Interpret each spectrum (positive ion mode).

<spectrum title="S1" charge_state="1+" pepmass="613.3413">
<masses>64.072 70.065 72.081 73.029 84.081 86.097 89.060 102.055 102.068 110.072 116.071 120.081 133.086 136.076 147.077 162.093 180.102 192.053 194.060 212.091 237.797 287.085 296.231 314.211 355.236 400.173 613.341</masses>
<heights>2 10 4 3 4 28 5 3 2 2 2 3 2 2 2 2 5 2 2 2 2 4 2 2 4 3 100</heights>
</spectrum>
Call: Low-mass fragments fit 120.081 C8H10N+, 116.071 C5H10NO2+, 102.055 C4H8NO2+, 89.060 C4H9O2+, 86.097 C5H12N+, 84.081 C5H10N+, 73.029 C3H5O2+, 72.081 C4H10N+, 70.065 C4H8N+. tR 2.5 min.

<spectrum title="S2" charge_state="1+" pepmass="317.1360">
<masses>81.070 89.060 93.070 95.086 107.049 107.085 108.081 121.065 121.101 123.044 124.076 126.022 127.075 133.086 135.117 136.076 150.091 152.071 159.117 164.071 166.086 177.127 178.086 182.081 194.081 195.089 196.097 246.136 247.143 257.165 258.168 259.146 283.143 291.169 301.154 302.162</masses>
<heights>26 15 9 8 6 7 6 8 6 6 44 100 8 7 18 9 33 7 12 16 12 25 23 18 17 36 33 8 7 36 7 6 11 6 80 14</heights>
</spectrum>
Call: Low-mass fragments fit 159.117 C12H15+, 135.117 C10H15+, 108.081 C7H10N+, 107.085 C8H11+, 95.086 C7H11+, 93.070 C7H9+, 89.060 C4H9O2+, 81.070 C6H9+. tR 2.6 min.

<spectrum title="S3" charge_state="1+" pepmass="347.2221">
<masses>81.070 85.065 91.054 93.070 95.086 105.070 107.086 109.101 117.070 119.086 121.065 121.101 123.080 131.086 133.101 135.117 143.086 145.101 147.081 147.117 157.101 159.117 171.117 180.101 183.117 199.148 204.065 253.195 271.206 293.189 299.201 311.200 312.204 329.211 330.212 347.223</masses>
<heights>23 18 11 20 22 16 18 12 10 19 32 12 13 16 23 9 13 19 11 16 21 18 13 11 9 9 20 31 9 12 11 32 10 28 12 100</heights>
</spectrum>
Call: Losses from the precursor: H2O to 329.211, 2 H2O to 311.200. Low-mass fragments fit 171.117 C13H15+, 159.117 C12H15+, 157.101 C12H13+, 147.117 C11H15+, 145.101 C11H13+, 143.086 C11H11+, 135.117 C10H15+, 131.086 C10H11+, 119.086 C9H11+, 117.070 C9H9+, 109.101 C8H13+, 107.086 C8H11+, 105.070 C8H9+, 95.086 C7H11+, 93.070 C7H9+, 91.054 C7H7+, 81.070 C6H9+. tR 2.6 min.

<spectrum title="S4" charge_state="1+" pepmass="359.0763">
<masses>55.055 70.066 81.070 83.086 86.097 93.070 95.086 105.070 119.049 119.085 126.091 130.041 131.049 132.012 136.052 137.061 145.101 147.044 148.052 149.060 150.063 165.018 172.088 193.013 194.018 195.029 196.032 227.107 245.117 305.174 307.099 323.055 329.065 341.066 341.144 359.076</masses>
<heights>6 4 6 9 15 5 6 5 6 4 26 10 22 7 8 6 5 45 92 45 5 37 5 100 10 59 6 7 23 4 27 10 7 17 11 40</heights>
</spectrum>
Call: Losses from the precursor: H2O to 341.066, 2 H2O to 323.055. Low-mass fragments fit 137.061 C8H9O2+, 95.086 C7H11+, 93.070 C7H9+, 86.097 C5H12N+, 83.086 C6H11+, 81.070 C6H9+, 55.055 C4H7+. tR 2.6 min.

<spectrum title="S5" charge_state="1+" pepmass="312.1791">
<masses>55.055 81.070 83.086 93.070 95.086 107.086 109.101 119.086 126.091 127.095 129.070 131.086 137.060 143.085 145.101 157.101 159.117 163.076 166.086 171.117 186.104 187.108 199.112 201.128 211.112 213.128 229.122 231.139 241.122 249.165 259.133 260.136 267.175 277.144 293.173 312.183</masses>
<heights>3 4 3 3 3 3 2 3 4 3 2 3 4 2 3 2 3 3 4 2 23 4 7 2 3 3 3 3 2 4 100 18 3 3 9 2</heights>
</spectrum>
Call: Tentative composition C16H26NO5+. A better scan would help confirm this. Estimated probability 0.74. tR 2.6 min.
Peak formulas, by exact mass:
m/z 312.183 precursor
m/z 259.133 C16H19O3+ loss of 2 H2O + NH3
m/z 199.112 C14H15O+ loss of C2H11NO4
m/z 186.104 C13H14O+•

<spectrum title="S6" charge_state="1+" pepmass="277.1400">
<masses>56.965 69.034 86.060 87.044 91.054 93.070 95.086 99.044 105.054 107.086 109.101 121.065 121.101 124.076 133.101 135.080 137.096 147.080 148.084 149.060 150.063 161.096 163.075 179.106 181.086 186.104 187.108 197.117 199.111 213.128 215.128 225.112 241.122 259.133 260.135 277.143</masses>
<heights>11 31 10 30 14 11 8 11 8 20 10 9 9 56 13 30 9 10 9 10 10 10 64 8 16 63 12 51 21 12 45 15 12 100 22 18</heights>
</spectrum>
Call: Low-mass fragments fit 109.101 C8H13+, 107.086 C8H11+, 105.054 C4H9O3+, 95.086 C7H11+, 93.070 C7H9+, 91.054 C7H7+, 87.044 C4H7O2+, 86.060 C4H8NO+, 69.034 C4H5O+. tR 2.6 min.

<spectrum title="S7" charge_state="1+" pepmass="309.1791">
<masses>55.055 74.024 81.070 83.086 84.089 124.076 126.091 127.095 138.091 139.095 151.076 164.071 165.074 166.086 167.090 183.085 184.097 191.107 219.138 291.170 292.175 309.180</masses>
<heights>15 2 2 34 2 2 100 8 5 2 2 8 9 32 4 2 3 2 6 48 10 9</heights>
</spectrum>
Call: Losses from the precursor: H2O to 291.170. Candidate ion formulas, none certain: C16H25N2O4+ (score 0.52, explains 78%). The first would be C16H24N2O4 as [M+H]+. Under C16H25N2O4+: peaks explained: 291.170 C16H23N2O3+, 219.138 C14H19O2+, 166.086 C9H12NO2+, 164.071 C9H10NO2+, 138.091 C8H12NO+, 126.091 C7H12NO+, 83.086 C6H11+, 55.055 C4H7+. tR 2.6 min.

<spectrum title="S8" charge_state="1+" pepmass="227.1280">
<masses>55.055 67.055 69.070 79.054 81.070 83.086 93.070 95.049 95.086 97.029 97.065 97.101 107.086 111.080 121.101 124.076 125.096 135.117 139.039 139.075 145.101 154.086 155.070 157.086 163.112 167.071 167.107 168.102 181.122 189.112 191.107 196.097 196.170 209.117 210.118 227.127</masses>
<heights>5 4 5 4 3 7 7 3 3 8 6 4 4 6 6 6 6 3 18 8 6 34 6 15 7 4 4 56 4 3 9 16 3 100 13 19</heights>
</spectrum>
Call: C12H19O4+; most likely C12H18O4 as [M+H]+. No structure assigned. Estimated probability 0.88. tR 2.6 min.
Peak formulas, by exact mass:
m/z 227.127 precursor
m/z 209.117 C12H17O3+ loss of H2O
m/z 191.107 C12H15O2+ loss of 2 H2O
m/z 181.122 C11H17O2+ loss of CH2O2
m/z 167.107 C10H15O2+ loss of C2H4O2
m/z 167.071 C9H11O3+ loss of C3H8O
m/z 163.112 C11H15O+ loss of CH2O2 + H2O
m/z 157.086 C8H13O3+ loss of C4H6O
m/z 155.070 C8H11O3+ loss of C4H8O
m/z 145.101 C11H13+ loss of CH6O4
m/z 139.075 C8H11O2+ loss of C4H8O2
m/z 139.039 C7H7O3+ loss of C5H12O
m/z 125.096 C8H13O+ loss of C4H6O3
m/z 111.080 C7H11O+ loss of C5H8O3
m/z 107.086 C8H11+ loss of C4H8O4
m/z 97.101 C7H13+ loss of C5H6O4
m/z 97.065 C6H9O+ loss of C6H10O3
m/z 97.029 C5H5O2+ loss of C7H14O2
m/z 93.070 C7H9+ loss of C5H10O4
m/z 83.086 C6H11+ loss of C6H8O4
m/z 69.070 C5H9+ loss of C7H10O4
m/z 55.055 C4H7+ loss of C8H12O4

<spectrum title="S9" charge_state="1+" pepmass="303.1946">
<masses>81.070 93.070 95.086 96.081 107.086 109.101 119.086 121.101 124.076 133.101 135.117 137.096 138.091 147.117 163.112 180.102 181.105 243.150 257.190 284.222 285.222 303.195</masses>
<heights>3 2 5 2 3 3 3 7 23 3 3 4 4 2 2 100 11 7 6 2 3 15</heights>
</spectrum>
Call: Composition C19H27O3+; not identified further. A better scan would help confirm this. Some main peaks are unassigned, so the spectrum may be mixed. tR 2.6 min.

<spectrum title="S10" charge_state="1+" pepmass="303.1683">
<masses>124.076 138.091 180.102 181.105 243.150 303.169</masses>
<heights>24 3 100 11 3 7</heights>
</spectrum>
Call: Tentative composition C17H23N2O3+. Estimated probability 0.53. tR 2.6 min.
Peak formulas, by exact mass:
m/z 303.169 precursor
m/z 180.102 C10H14NO2+ loss of C7H9NO
m/z 124.076 C7H10NO+ loss of C10H13NO2

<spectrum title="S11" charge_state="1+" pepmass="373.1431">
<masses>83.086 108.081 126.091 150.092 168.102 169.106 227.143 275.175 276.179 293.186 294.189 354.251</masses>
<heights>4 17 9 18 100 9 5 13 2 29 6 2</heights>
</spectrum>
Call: Losses from the precursor: SO3 to 293.186. Low-mass fragments fit 108.081 C7H10N+. Candidate ion formulas, none certain: C16H25N2O6S+ (score 0.16, explains 81%). tR 2.6 min.

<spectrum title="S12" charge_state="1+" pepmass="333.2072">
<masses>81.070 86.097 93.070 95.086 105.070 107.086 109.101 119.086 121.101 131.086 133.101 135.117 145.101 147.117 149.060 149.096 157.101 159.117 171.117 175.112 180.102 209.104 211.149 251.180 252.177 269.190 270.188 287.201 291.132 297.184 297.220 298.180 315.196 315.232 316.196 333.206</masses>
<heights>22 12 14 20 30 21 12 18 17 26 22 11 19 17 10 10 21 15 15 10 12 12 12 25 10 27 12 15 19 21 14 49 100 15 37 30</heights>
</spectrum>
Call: Losses from the precursor: H2O to 315.196, CH2O2 to 287.201. Low-mass fragments fit 171.117 C13H15+, 159.117 C12H15+, 157.101 C12H13+, 147.117 C11H15+, 145.101 C11H13+, 135.117 C10H15+, 131.086 C10H11+, 119.086 C9H11+, 109.101 C8H13+, 107.086 C8H11+, 105.070 C8H9+, 95.086 C7H11+, 93.070 C7H9+, 86.097 C5H12N+, 81.070 C6H9+. tR 2.7 min.

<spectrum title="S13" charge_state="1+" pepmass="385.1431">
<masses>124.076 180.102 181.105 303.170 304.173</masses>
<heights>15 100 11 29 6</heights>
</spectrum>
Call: Candidate ion formulas, none certain: C17H25N2O6S+ (score 0.24, explains 88%). tR 2.7 min.

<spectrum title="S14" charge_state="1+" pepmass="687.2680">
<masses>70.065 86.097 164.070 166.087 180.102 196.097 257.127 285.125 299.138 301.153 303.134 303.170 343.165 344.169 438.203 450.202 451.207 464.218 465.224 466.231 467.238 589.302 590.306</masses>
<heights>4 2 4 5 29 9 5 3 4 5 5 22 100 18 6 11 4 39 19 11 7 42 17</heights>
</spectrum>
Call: Tentative composition C33H43N4O10S+. Estimated probability 0.54. tR 2.7 min.
Peak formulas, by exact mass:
m/z 589.302 C33H41N4O6+ loss of H2O4S
m/z 450.202 C25H28N3O5+
m/z 438.203 C24H28N3O5+
m/z 303.170 C17H23N2O3+
m/z 196.097 C10H14NO3+
m/z 180.102 C10H14NO2+
m/z 166.087 C9H12NO2+
m/z 164.070 C9H10NO2+

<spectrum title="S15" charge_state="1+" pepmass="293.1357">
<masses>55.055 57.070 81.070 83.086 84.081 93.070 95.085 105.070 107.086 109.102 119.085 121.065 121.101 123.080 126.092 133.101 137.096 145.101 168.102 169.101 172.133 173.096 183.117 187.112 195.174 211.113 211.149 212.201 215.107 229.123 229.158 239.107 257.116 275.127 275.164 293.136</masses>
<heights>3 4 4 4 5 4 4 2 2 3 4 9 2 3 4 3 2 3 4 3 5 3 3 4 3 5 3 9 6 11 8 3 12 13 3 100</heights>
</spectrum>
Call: Low-mass fragments fit 169.101 C13H13+, 119.085 C9H11+, 109.102 C8H13+, 107.086 C8H11+, 105.070 C8H9+, 95.085 C7H11+, 93.070 C7H9+, 84.081 C5H10N+, 83.086 C6H11+, 81.070 C6H9+, 57.070 C4H9+, 55.055 C4H7+. tR 2.7 min.

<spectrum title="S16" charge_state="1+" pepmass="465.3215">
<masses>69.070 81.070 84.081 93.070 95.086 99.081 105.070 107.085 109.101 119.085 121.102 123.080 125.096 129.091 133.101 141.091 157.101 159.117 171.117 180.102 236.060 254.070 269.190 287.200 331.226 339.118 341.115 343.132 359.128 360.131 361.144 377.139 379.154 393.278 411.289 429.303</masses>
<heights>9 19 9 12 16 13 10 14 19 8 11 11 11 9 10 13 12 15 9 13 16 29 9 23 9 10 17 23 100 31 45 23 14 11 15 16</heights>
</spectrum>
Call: Tentative composition C27H45O6+. tR 2.7 min.

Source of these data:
Sample origin: Rattus norvegicus
Mass spectrometer: Q Exactive
Study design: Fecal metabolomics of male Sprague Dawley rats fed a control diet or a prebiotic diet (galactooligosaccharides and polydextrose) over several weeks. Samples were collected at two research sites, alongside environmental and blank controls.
Sample: material: feces
Dataset: ONR RatStudy
Accession: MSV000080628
